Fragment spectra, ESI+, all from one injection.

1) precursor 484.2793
big peaks (50-100%): 133.082 / 215.127 [C11H19O4+]
mid-size peaks (15-50%): 89.057 / 102.065 [C3H8N3O+] / 124.079 / 144.073 / 177.110 / 199.126 / 421.235 / 467.250
small peaks (0-15%): 80.053 / 87.043 [C4H7O2+] / 125.097 [C8H13O+] / 146.094 [C10H12N+] / 155.095 / 163.057 / 165.072 / 166.087 [C9H12NO2+] / 175.093 / 185.114 / 195.052 [C12H7N2O+] / 327.199 [C14H31O8+ (loss of C6H11N3O2)]
[M+H]+ of C20H41N3O10; best candidate, uncertain: [N-]=[N+]=NCCOCCOCCOCCOCCOCCOCCOCCOCCOCCO. This scan alone may not settle the call. Estimated probability 0.51. RT = 225 s.
Chance of each structure for C20H41N3O10 [M+H]+: [N-]=[N+]=NCCOCCOCCOCCOCCOCCOCCOCCOCCOCCO 0.51 | other 0.49

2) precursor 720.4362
big peaks (50-100%): 720.436 [precursor]
mid-size peaks (15-50%): 89.060 [C4H9O2+] / 177.111 [C8H17O4+] / 201.110 [C10H17O4+] / 243.149 / 245.138 [C12H21O5+]
small peaks (0-15%): 93.069 [C7H9+] / 163.033 / 192.100 [C11H14NO2+] / 199.132 [C11H19O3+] / 227.125 [C12H19O4+] / 253.134 / 257.122 [C9H21O8+] / 312.032 [C12H10NO9+] / 411.167 / 418.140 / 547.244 / 649.511 / 652.843 / 703.404 [C32H63O16+ (loss of NH3)] / 708.434 / 718.368
Ion formula C32H66NO16+; adduct and structure open. This scan alone may not settle the call. Estimated probability 0.92. RT = 226 s

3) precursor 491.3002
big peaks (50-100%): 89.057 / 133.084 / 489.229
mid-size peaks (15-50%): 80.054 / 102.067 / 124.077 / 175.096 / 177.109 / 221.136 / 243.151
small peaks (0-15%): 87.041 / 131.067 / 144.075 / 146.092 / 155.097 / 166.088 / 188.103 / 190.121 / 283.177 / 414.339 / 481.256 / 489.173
Best ion formula, uncertain: C28H43O7+. This ion alone may not settle the call. Much of the strong signal is not assigned to this ion. RT = 226 s

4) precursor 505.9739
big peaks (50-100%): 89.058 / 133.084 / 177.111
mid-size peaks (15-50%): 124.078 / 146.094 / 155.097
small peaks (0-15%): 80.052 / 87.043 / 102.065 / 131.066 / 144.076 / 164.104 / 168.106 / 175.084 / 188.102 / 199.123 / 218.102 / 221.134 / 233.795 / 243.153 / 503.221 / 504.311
Fragments with one fitting formula: 89.058 C4H9O2+, 87.043 C4H7O2+. Commonly read as 89.058 (polyethylene glycol unit), though other structures fit. No confident formula. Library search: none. RT = 227 s

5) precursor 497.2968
big peaks (50-100%): 215.126 [C11H19O4+]
mid-size peaks (15-50%): 89.057 [C4H9O2+] / 133.084 / 479.280 [C23H43O10+ (loss of H2O)]
small peaks (0-15%): 80.052 / 124.076 / 150.905 / 155.097 / 177.111 [C8H17O4+] / 197.115 [C11H17O3+] / 208.131 / 216.128 / 221.138 [C10H21O5+] / 225.147 [C13H21O3+] / 234.843 / 243.144 / 259.154 [C13H23O5+] / 303.178 [C15H27O6+ (loss of C8H18O5)] / 345.143 / 347.206 [C17H31O7+ (loss of C6H14O4)] / 417.350 / 480.298
Likely formula C23H44O11 ([M+H]+, ion C23H45O11+). This scan alone may not settle the call. Estimated probability 0.88. RT = 227 s.
Chance of each structure for C23H44O11 [M+H]+: O=C(O)CCCCCCCC(=O)OCCOCCOCCOCCOCCOCCOCCO (in silico) 0.14 | other 0.86

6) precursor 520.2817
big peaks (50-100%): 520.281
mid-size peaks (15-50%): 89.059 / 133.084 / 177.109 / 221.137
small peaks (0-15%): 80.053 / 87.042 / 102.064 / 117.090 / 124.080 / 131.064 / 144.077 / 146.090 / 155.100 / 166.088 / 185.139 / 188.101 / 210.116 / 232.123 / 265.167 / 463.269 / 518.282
Fragments with one fitting formula: 102.064 C3H8N3O+, 89.059 C4H9O2+, 87.042 C4H7O2+. Commonly read as 89.059 (polyethylene glycol unit), though other structures fit. No confident formula. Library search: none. RT = 227 s

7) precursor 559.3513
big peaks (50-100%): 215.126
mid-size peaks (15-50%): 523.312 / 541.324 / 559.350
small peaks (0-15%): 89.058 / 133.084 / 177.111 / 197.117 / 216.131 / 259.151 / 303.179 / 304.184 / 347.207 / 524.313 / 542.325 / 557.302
Fragments with one fitting formula: 89.058 C4H9O2+. Ranked ion formulas (unconfirmed): C28H51N2O9+ (87% of fragment height). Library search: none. RT = 229 s

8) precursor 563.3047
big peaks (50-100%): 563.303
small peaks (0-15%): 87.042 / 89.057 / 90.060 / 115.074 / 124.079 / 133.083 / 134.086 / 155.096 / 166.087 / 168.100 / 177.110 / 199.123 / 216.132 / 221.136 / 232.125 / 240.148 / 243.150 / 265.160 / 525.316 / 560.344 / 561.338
Ion formula C25H48NaO12+; adduct and structure open. This ion alone may not settle the call. RT = 231 s

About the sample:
Organism or sample type: Homo sapiens
Instrument: maXis impact HD
Preparation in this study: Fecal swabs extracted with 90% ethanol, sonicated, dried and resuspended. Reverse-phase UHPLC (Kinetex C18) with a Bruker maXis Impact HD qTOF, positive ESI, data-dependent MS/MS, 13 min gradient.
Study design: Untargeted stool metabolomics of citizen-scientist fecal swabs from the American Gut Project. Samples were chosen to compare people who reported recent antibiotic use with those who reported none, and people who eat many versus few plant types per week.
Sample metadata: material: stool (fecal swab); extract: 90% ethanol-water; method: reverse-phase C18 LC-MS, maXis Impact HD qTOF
Title: American Gut Phase 1 - Metabolomics
Keywords: human, stool, fecal, metabolome
